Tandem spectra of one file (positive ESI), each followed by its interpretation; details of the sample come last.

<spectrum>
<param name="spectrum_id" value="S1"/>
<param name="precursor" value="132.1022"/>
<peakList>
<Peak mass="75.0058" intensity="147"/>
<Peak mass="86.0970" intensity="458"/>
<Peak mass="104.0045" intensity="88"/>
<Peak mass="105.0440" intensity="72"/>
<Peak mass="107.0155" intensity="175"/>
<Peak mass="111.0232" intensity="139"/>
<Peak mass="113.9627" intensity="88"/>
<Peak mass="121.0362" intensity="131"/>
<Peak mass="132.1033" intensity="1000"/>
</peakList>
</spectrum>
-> C6H14NO2+; most likely C6H13NO2 as [M+H]+. No structure assigned. It comes off at 262 s.

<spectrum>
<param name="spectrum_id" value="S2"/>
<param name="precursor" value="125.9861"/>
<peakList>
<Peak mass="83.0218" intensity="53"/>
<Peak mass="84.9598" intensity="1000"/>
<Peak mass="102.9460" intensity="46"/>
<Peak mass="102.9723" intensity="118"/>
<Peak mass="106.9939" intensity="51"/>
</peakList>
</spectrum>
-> Probably not a sample metabolite as such: calcium adduct ion, CaC3H4NO2+. (p = 0.63). It comes off at 36 s.

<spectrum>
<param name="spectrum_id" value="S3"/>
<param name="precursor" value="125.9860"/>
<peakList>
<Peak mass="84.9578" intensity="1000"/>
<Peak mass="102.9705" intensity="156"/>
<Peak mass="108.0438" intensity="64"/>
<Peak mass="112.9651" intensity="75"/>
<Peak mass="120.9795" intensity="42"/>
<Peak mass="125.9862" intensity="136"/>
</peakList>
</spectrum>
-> Probably not a sample metabolite as such: calcium adduct ion, CaC3H4NO2+. (p = 0.65). It comes off at 16 s.

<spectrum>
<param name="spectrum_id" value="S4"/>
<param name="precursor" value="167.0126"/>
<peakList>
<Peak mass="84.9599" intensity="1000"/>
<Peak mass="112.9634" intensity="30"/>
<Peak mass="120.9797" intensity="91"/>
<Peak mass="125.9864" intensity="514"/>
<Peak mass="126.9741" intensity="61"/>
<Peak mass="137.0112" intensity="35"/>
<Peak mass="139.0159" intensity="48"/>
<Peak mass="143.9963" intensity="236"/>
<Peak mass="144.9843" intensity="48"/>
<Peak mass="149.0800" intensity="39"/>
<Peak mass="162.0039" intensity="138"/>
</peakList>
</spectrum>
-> Reads as inorganic or metal-containing ion. (p = 0.80). It comes off at 18 s.

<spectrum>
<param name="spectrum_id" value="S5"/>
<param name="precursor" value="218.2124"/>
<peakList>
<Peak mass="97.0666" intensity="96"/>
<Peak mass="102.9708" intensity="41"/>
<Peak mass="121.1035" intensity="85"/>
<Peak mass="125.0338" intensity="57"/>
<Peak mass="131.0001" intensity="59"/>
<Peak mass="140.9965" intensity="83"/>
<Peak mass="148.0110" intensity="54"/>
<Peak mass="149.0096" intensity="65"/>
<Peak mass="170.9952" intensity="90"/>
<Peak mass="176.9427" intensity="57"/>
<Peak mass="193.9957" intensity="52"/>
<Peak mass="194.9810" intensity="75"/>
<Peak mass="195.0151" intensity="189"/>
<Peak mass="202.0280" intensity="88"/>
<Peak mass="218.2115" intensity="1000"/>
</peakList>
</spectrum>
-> Best ion formula, uncertain: C12H28NO2+. This scan alone may not settle the call. It comes off at 202 s.

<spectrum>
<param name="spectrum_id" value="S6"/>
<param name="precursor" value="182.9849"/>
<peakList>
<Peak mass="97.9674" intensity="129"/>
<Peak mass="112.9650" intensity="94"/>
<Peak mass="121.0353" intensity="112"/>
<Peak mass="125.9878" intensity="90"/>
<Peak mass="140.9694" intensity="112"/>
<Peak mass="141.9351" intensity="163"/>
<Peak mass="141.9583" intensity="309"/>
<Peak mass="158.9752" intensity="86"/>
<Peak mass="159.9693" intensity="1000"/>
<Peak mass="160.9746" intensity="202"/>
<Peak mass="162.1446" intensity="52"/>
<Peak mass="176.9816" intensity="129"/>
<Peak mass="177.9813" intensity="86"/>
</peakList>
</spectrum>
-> Reads as inorganic or metal-containing ion. (p = 0.80). It comes off at 225 s.

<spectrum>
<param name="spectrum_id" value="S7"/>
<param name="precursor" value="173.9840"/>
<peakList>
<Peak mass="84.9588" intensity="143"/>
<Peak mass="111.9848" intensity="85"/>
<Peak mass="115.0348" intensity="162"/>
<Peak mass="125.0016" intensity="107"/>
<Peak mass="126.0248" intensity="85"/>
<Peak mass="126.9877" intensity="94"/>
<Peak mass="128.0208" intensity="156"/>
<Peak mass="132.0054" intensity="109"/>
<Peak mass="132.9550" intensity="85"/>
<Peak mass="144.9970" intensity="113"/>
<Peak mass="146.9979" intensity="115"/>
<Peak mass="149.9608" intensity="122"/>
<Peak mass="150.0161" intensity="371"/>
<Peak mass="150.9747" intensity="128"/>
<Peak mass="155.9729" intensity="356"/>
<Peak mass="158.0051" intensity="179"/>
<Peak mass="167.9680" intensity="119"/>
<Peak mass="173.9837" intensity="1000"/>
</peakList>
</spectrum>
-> Best ion formula, uncertain: C5H4NO4S+. This scan alone may not settle the call. It comes off at 49 s.

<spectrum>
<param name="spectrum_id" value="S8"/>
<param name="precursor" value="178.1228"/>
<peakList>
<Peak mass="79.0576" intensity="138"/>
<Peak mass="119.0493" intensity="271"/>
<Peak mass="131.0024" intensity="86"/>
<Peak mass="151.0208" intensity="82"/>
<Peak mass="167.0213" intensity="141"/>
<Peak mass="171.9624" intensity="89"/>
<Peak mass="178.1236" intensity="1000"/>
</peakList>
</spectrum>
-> Best ion formula, uncertain: C11H16NO+. It comes off at 214 s.

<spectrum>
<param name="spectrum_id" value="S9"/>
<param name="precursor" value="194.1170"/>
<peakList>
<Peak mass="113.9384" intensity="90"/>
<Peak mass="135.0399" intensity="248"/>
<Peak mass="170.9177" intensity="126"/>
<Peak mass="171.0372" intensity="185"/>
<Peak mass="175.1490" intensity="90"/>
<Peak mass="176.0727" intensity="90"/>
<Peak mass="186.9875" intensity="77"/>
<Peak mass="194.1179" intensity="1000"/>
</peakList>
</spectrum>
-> Best ion formula, uncertain: C11H16NO2+. This scan alone may not settle the call. It comes off at 196 s.

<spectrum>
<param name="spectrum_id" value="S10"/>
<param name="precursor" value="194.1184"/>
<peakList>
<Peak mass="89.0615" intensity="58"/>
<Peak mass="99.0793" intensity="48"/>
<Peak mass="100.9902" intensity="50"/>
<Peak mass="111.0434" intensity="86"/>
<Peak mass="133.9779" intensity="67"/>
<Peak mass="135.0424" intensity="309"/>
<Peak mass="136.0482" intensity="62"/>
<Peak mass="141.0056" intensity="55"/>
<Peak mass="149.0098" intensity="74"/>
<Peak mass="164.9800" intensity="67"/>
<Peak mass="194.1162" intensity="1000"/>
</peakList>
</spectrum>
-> Ion formula C11H16NO2+; adduct and structure open. This scan alone may not settle the call. (p = 0.97). It comes off at 93 s.
Peak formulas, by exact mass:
- 194.1162 = precursor
- 135.0424 = C8H7O2+ loss of C3H9N
- 111.0434 = C6H7O2+ loss of C5H9N
- 99.0793 = C6H11O+ loss of C5H5NO

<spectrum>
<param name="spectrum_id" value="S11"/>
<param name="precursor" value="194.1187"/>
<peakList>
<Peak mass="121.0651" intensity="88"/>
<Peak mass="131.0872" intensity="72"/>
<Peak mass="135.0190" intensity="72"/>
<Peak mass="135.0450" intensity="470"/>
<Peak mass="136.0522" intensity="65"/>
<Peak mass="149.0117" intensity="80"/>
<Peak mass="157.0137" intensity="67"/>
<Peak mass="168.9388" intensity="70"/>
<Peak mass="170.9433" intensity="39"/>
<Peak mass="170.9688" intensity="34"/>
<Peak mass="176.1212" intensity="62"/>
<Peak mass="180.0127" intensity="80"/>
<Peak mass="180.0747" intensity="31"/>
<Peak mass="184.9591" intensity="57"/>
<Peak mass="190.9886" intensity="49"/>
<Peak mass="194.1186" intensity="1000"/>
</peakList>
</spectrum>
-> Best ion formula, uncertain: C11H16NO2+. This scan alone may not settle the call. (p = 0.72). It comes off at 261 s.
Peak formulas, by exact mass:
- 194.1186 = precursor
- 135.0450 = C8H7O2+ loss of C3H9N
- 131.0872 = C10H11+ loss of CH5NO2
- 121.0651 = C8H9O+ loss of C3H7NO

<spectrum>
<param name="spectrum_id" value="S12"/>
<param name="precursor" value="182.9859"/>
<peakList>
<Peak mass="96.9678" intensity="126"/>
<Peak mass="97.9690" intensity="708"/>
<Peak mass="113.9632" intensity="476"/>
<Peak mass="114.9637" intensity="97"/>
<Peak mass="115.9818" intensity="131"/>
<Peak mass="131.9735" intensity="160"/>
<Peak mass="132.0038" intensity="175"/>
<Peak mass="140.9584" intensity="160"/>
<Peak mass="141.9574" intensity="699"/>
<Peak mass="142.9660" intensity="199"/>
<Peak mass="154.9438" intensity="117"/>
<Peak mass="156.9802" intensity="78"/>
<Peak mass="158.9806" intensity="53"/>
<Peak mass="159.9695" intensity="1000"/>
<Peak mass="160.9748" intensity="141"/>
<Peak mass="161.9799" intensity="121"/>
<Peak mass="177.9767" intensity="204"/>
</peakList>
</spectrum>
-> Reads as inorganic or metal-containing ion. (p = 0.80). It comes off at 89 s.

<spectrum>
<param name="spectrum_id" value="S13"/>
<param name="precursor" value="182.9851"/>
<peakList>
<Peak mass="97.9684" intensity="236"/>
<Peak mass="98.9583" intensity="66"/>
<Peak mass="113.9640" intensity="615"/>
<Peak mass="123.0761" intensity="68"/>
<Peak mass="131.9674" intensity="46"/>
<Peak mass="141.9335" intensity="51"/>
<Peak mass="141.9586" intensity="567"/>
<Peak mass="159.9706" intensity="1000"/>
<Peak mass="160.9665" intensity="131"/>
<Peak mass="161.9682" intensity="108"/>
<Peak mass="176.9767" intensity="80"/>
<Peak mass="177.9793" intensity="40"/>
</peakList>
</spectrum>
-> Reads as inorganic or metal-containing ion. (p = 0.80). It comes off at 16 s.

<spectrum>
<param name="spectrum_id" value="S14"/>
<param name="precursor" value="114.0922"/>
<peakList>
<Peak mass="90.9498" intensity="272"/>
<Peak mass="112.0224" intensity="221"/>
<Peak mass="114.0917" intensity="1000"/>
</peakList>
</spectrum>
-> Best ion formula, uncertain: C6H12NO+. Another ion of the same compound would help confirm this. It comes off at 125 s.

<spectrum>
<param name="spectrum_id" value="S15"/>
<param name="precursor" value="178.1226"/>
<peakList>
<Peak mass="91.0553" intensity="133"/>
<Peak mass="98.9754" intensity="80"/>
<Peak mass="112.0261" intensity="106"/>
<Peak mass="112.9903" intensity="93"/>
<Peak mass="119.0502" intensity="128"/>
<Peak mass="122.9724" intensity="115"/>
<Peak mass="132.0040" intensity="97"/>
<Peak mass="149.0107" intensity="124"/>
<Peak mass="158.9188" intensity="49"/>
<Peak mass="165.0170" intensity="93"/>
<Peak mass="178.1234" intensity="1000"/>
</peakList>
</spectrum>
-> Best ion formula, uncertain: C11H16NO+. It comes off at 184 s.

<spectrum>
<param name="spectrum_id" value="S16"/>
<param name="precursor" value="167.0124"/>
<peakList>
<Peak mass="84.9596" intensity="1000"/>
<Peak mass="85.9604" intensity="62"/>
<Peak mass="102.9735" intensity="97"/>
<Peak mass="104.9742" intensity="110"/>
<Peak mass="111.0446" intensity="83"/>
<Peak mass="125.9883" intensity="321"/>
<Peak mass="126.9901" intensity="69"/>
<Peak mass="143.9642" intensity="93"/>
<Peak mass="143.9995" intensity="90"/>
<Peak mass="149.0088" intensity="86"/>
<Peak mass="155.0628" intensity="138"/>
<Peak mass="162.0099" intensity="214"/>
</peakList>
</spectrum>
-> Reads as inorganic or metal-containing ion. (p = 0.80). It comes off at 248 s.

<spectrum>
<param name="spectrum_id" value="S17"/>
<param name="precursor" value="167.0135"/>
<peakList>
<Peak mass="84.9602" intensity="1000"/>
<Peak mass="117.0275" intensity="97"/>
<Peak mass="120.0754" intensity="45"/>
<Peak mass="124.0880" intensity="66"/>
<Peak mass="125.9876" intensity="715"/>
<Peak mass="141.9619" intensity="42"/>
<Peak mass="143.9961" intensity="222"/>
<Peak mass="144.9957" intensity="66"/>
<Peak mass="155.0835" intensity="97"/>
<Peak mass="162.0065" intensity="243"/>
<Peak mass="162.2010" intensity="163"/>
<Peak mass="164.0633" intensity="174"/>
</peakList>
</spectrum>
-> Probably not a sample metabolite as such: manganese adduct ion, MnC6H10NO+. (p = 0.63). It comes off at 284 s.

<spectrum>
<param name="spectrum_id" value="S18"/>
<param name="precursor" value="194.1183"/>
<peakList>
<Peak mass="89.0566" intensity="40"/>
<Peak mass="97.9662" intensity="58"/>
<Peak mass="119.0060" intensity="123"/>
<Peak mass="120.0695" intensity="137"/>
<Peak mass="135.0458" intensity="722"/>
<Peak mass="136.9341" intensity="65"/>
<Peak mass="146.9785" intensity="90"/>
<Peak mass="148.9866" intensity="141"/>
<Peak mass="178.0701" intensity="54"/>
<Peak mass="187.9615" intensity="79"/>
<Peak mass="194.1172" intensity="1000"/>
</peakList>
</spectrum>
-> Best ion formula, uncertain: C11H16NO2+. This scan alone may not settle the call. It comes off at 292 s.

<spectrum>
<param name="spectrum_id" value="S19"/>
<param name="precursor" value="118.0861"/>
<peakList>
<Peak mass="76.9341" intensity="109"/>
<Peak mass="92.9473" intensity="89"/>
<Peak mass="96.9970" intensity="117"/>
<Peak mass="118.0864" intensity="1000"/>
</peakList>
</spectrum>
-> Best ion formula, uncertain: C5H12NO2+. It comes off at 116 s.

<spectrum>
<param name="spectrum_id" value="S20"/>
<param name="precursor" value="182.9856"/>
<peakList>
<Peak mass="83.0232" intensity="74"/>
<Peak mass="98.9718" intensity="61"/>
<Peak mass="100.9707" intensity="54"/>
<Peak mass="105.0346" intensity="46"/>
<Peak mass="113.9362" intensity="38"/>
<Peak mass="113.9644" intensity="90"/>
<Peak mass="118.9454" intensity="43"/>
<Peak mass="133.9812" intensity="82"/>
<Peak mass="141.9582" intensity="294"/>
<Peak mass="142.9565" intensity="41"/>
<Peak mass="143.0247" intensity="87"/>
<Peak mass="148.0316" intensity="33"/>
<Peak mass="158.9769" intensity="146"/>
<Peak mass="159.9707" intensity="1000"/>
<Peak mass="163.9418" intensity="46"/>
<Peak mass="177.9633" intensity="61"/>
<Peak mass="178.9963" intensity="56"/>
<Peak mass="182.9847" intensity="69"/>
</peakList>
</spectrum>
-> Reads as inorganic or metal-containing ion. (p = 0.80). It comes off at 45 s.

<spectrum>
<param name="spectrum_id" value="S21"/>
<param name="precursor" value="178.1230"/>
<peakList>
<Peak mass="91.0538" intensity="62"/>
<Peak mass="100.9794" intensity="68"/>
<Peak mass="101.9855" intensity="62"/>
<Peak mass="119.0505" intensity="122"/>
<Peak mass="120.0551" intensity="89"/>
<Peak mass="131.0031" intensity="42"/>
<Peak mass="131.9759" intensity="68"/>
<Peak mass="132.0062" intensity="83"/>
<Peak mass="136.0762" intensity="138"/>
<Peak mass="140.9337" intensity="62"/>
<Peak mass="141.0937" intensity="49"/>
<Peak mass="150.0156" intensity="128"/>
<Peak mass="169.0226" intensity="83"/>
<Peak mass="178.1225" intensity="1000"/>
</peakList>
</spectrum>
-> Best ion formula, uncertain: C11H16NO+. It comes off at 105 s.

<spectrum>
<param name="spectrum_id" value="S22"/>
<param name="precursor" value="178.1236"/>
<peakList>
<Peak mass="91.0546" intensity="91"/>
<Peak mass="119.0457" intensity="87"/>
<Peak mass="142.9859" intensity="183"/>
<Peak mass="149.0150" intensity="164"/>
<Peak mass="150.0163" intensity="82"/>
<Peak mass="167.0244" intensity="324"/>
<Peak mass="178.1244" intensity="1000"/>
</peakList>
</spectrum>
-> Best ion formula, uncertain: C11H16NO+. It comes off at 143 s.

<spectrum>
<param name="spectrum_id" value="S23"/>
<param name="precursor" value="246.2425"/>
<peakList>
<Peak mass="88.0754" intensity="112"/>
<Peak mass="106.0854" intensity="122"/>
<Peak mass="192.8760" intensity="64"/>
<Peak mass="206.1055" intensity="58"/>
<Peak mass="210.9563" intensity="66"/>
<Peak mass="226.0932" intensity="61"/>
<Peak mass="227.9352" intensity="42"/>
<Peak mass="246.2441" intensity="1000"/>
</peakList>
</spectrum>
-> Best ion formula, uncertain: C14H32NO2+. It comes off at 275 s.

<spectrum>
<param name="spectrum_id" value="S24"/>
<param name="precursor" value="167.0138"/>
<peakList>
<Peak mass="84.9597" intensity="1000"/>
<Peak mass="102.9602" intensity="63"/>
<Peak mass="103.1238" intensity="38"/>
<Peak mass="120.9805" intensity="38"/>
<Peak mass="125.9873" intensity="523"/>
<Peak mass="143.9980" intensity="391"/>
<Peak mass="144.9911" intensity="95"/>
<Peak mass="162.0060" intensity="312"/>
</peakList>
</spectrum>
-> Probably not a sample metabolite as such: manganese adduct ion, MnC6H10NO+. (p = 0.63). It comes off at 215 s.

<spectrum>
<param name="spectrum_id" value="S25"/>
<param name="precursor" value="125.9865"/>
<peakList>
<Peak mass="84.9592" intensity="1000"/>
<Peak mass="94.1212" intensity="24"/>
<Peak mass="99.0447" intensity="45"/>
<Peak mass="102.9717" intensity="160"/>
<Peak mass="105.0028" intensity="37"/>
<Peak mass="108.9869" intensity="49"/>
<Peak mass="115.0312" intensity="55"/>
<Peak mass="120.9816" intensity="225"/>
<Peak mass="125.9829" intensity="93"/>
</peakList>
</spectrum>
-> Probably not a sample metabolite as such: calcium adduct ion, CaC3H4NO2+. (p = 0.65). It comes off at 72 s.

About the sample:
Mass spectrometer: maXis
Run type: blank
Method: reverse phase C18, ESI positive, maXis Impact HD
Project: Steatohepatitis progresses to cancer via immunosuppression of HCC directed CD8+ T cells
